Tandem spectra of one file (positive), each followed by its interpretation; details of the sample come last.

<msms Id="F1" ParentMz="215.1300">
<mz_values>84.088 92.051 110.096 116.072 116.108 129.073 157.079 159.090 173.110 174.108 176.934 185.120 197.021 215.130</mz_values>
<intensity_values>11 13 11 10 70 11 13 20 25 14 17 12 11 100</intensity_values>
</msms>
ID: The ion is C12H15N4+. A better scan would help confirm this. Much of the strong signal is not assigned to this ion. Eluted at 32 s.

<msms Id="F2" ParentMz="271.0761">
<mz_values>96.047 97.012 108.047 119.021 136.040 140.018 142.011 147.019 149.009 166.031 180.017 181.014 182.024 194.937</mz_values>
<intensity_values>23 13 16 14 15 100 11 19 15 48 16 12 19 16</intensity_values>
<annotation>"" "C5H5S+" "C3H10NOS+" "" "C7H6NO2+" "C6H6NOS+" "" "" "" "C8H8NOS+" "" "" "" ""</annotation>
</msms>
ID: Tentatively 3-(Cystein-S-yl)paracetamol, CC(=O)Nc1ccc(O)c(SCC(N)C(=O)O)c1 (C11H14N2O4S, [M+H]+). A better scan would help confirm this. Estimated probability 0.60. Eluted at 39 s.
Structure candidates for C11H14N2O4S [M+H]+, most likely first: 3-(Cystein-S-yl)paracetamol, CC(=O)Nc1ccc(O)c(SCC(N)C(=O)O)c1, p=0.60; other, p=0.40

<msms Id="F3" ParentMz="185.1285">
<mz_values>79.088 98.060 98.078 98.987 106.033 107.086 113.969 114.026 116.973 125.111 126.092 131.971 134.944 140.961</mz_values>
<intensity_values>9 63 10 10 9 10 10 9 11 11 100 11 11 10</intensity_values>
<annotation>"" "C5H8NO+" "" "" "" "C8H11+" "" "" "" "" "C7H12NO+" "" "" ""</annotation>
</msms>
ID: Ion C9H17N2O2+, likely [M+H]+ of C9H16N2O2; structure open. Estimated probability 0.85. Eluted at 55 s.
Structure candidates for C9H16N2O2 [M+H]+, most likely first: N-[3-(2-oxopyrrolidin-1-yl)propyl]acetamide, CC(=O)NCCCN1CCCC1=O, p=0.44; other, p=0.56

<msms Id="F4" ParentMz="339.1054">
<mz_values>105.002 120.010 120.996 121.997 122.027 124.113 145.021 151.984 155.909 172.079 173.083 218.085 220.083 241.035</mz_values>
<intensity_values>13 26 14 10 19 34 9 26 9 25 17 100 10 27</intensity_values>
<annotation>"C3H5O2S+" "C3H6NO2S+" "C3H5O3S+" "" "C3H8NO2S+" "C8H14N+" "" "C3H6NO2S2+" "" "C8H14NOS+" "" "C9H16NO3S+" "C9H18NOS2+" "C11H13O2S2+"</annotation>
</msms>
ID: Tentatively CCCCCC(=O)NC(CSSCC(N)C(=O)O)C(=O)O or a related isomer (C12H22N2O5S2, [M+H]+). Likely class: Carboxylic acids and derivatives. Estimated probability 0.50. Eluted at 161 s.
Structure candidates for C12H22N2O5S2 [M+H]+, most likely first: CCCCCC(=O)NC(CSSCC(N)C(=O)O)C(=O)O, p=0.40; other, p=0.60

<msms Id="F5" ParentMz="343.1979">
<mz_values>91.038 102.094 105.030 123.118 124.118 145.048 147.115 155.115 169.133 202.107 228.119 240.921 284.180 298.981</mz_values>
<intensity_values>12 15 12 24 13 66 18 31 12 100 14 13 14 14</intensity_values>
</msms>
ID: By mass alone: 123.118 C9H15+, 91.038 C3H7O3+. Eluted at 181 s.

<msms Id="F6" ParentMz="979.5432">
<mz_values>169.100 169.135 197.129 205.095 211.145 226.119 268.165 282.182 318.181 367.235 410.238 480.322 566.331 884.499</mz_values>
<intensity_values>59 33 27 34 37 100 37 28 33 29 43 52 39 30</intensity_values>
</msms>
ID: Unknown. Eluted at 270 s.

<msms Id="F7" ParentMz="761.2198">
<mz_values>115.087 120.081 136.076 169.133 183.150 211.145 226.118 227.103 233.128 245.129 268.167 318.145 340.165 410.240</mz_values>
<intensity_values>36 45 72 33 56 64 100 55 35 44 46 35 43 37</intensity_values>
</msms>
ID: By mass alone: 115.087 C5H11N2O+. Eluted at 277 s.

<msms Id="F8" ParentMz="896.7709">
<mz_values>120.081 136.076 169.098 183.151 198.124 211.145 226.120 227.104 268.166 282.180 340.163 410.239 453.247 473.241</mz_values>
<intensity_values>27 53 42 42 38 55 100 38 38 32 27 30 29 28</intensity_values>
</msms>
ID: No confident match or formula. Eluted at 278 s.

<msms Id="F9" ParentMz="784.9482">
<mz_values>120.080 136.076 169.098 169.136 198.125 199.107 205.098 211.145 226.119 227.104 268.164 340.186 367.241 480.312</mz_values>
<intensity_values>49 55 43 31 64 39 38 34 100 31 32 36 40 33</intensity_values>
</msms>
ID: Unknown. Eluted at 278 s.

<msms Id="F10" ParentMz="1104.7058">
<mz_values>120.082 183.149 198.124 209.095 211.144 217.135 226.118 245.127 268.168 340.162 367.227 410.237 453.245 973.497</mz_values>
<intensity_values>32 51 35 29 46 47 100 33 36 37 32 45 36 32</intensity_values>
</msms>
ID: By mass alone: 120.082 C8H10N+. Often a marker: 120.082 (phenylalanine immonium); isomers are possible. Eluted at 281 s.

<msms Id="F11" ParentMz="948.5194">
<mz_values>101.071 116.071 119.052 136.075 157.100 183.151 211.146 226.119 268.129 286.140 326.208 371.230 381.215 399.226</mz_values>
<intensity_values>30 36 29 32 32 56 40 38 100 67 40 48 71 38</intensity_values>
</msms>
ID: By mass alone: 116.071 C5H10NO2+, 101.071 C4H9N2O+. Eluted at 285 s.

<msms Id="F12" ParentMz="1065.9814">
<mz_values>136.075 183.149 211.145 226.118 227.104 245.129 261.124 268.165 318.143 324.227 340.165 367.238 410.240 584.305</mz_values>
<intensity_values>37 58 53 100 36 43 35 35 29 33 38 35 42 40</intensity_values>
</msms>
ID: No annotation. Eluted at 288 s.

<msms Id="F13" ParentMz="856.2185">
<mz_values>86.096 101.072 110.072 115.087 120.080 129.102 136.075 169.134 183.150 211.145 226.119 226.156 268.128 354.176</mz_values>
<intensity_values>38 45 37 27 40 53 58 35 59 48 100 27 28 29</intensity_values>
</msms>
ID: By mass alone: 115.087 C5H11N2O+, 101.072 C4H9N2O+, 86.096 C5H12N+. Often a marker: 86.096 (leucine or isoleucine immonium); isomers are possible. Eluted at 306 s.

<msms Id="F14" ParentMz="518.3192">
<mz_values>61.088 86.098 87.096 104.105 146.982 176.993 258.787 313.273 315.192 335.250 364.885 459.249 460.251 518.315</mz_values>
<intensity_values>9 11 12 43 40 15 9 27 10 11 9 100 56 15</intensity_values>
<annotation>"" "C5H12N+" "" "" "C2H5NaO4P+" "C3H7NaO5P+" "" "C19H37O3+" "C13H32O6P+" "" "" "C21H41NaO7P+" "" ""</annotation>
</msms>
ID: A weak lead: LPC 16:0, C24H50NO7P, [M+Na]+. Estimated probability 0.59. Eluted at 396 s.

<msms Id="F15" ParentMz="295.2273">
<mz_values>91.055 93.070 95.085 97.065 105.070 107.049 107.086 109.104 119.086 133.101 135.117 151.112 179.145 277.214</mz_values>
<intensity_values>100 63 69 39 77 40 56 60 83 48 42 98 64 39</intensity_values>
<annotation>"C7H7+" "C7H9+" "C7H11+" "C6H9O+" "C8H9+" "C7H7O+" "C8H11+" "" "C9H11+" "C10H13+" "C10H15+" "C10H15O+" "C12H19O+" ""</annotation>
</msms>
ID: Ion C18H31O3+, likely [M+H]+ of C18H30O3; structure open. Estimated probability 0.80. Eluted at 414 s.

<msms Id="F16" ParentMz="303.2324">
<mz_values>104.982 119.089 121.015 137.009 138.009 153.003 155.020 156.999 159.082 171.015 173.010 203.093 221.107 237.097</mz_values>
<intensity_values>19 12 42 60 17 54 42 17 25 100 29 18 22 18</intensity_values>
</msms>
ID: Tentative composition C20H31O2+. Much of the strong signal is not assigned to this ion. Eluted at 422 s.

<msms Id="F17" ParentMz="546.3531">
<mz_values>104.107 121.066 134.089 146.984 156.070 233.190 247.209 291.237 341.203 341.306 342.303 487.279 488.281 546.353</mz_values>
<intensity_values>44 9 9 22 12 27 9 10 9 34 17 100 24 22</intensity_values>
<annotation>"C5H14NO+" "C8H9O+" "" "" "" "" "" "" "" "C21H41O3+" "C20H40NO3+" "C23H45NaO7P+" "" "precursor"</annotation>
</msms>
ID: Probably LPC 18:0, C26H54NO7P, as [M+Na]+. Estimated probability 0.89. Eluted at 435 s.

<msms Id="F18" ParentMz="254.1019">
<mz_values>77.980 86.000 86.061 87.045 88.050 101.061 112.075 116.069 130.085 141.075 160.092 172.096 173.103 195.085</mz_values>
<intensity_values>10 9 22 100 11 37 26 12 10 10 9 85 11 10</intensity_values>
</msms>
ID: Candidate ion formulas, none certain: C12H16NO5+, score 0.72. Under C12H16NO5+: peaks explained: 172.096 C8H14NO3+, 130.085 C6H12NO2+, 116.069 C5H10NO2+, 112.075 C6H10NO+, 101.061 C5H9O2+, 87.045 C4H7O2+, 86.061 C4H8NO+. Eluted at 608 s.

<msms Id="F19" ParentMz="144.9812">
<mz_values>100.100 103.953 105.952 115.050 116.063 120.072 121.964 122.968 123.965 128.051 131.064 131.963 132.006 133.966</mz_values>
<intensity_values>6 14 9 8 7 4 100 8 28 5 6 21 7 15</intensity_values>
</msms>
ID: Likely inorganic or metal-containing ion. Estimated probability 0.80. Eluted at 625 s.

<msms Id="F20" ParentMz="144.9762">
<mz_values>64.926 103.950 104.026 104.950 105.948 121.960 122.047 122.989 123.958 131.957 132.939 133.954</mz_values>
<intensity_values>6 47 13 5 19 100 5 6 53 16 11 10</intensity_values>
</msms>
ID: Likely inorganic or metal-containing ion. Estimated probability 0.80. Eluted at 656 s.

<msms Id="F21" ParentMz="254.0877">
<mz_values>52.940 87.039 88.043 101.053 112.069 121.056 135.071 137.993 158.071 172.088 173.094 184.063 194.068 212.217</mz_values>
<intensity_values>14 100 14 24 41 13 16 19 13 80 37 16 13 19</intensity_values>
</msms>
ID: Mass differences fit C2H4O2 to 194.068. Eluted at 672 s.

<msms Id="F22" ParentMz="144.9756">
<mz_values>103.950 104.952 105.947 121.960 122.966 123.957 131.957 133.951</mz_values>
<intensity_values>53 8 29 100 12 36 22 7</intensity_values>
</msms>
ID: Likely inorganic or metal-containing ion. Estimated probability 0.80. Eluted at 688 s.

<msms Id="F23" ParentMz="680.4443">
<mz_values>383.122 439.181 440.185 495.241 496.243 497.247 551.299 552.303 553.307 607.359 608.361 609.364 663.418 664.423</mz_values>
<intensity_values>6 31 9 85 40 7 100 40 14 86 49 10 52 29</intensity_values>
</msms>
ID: Mass differences fit NH3 to 663.418. Candidate ion formulas, none certain: C43H58N3O4+, score 0.19. Eluted at 688 s.

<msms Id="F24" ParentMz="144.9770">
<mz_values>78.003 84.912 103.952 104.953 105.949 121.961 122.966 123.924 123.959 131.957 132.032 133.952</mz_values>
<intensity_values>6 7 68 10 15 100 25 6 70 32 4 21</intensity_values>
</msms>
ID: Likely inorganic or metal-containing ion. Estimated probability 0.80. Eluted at 721 s.

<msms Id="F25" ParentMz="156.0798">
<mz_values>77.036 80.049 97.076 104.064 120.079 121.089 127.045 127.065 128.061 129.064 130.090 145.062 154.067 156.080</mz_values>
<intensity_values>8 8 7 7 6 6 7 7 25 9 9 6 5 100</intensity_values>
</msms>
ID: The ion is C11H10N+. A better scan would help confirm this. Eluted at 811 s.

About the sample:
Sample origin: Homo sapiens
Mass spectrometer: maXis
This injection: method: RPLC positive mode, maXis impact HD; material: breast milk
Study: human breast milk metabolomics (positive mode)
